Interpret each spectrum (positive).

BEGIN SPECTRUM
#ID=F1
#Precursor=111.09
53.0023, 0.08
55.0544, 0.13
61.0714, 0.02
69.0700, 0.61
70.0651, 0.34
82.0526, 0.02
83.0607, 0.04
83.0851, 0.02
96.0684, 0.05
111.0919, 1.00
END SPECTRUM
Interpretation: Small ions: 83.0607 C4H7N2+, 70.0651 C4H8N+, 69.0700 C5H9+, 55.0544 C4H7+. Retention 18.8 min.

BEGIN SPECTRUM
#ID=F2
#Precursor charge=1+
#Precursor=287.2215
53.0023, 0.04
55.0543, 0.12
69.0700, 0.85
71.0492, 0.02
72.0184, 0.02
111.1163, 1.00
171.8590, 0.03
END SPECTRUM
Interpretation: Small ions: 69.0700 C5H9+, 55.0543 C4H7+. Retention 19.1 min.

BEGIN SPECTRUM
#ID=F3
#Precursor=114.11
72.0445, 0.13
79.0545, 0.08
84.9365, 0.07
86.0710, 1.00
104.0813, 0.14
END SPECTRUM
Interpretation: No confident match or formula. Retention 18.9 min.

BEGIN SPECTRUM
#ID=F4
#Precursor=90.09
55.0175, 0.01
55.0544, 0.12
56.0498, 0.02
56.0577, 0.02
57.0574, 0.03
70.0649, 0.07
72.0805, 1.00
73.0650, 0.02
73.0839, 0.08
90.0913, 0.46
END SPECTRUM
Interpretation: Small ions: 72.0805 C4H10N+. Retention 18.9 min.

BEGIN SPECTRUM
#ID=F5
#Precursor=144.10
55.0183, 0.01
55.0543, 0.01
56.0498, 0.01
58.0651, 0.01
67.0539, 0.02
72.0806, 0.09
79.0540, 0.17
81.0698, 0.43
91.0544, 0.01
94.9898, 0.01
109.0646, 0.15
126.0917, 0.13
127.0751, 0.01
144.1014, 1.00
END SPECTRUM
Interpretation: Small ions: 81.0698 C6H9+, 72.0806 C4H10N+. Retention 18.9 min.

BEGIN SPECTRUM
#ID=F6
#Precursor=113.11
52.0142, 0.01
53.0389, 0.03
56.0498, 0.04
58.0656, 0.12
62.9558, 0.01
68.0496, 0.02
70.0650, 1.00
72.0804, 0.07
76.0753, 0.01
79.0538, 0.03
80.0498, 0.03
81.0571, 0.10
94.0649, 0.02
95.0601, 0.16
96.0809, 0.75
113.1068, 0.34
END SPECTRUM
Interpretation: Unassigned. Retention 19.0 min.

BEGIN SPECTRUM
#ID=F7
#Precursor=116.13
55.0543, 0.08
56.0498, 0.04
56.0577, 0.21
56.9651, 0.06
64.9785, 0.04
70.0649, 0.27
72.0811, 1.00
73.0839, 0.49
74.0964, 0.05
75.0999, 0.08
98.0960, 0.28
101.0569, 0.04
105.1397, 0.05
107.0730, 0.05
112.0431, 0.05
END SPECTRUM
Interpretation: Small ions: 72.0811 C4H10N+. Retention 18.8 min.

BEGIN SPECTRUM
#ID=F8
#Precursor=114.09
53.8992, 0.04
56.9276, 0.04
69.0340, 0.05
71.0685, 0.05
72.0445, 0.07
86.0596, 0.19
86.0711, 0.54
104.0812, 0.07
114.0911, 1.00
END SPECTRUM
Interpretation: Small ions: 86.0711 C3H8N3+, 86.0596 C4H8NO+, 72.0445 C3H6NO+. Retention 19.1 min.

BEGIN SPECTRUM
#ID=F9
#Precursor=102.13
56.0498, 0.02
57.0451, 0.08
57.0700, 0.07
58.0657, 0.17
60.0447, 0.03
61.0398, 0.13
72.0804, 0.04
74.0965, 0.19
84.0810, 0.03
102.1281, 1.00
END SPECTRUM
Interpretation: Not annotated. Retention 19.1 min.

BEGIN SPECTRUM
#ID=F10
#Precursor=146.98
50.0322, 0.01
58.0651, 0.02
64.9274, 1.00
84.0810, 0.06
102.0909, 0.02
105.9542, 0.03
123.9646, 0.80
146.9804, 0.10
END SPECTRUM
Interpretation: Likely inorganic or metal-containing ion. Confidence 0.80. Retention 19.0 min.

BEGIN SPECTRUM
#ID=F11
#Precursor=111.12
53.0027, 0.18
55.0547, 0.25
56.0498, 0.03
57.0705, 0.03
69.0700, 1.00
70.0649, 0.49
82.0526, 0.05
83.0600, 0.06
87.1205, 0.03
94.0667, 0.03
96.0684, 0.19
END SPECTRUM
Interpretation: Unknown. Retention 18.9 min.

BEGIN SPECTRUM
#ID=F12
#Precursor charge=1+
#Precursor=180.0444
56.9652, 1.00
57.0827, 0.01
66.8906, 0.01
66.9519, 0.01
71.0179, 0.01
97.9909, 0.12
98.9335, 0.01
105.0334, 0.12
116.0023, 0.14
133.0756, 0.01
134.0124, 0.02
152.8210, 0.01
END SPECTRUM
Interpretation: Probably not a sample metabolite as such: calcium adduct ion, CaC6H10N3O+. Confidence 0.90. Retention 19.1 min.

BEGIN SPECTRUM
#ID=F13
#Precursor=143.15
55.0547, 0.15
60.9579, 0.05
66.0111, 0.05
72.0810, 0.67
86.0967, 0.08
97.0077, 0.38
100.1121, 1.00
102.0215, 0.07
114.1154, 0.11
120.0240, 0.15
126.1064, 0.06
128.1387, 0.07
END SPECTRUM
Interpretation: Possibly a dimer of the ion at 72.0810. Retention 19.2 min.

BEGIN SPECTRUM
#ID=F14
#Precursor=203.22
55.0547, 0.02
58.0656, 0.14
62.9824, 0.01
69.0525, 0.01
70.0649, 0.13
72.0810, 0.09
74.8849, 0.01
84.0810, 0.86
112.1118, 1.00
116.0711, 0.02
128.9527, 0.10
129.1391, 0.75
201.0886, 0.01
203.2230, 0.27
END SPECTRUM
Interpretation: No annotation. Retention 19.0 min.

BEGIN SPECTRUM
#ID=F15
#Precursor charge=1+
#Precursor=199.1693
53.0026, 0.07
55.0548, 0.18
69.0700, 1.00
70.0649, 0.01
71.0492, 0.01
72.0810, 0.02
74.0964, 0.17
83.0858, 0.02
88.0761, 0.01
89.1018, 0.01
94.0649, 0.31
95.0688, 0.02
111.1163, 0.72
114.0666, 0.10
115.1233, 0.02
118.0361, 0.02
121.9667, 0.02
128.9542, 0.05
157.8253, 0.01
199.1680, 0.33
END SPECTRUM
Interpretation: Small ions: 69.0700 C5H9+. Retention 18.8 min.

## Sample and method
Organism or sample type: Homo sapiens
MS platform: Q Exactive
Study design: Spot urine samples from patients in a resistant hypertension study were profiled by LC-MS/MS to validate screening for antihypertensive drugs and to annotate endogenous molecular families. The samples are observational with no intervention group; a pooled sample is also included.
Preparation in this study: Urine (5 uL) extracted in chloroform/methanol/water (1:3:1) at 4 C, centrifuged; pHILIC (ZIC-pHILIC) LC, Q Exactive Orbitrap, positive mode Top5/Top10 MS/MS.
Clinical group: resistant hypertension patients
Smoking: Smoker
Method: pHILIC, Q Exactive, positive mode MS/MS
Extract: chloroform/methanol/water (1:3:1)
Material: urine
Study: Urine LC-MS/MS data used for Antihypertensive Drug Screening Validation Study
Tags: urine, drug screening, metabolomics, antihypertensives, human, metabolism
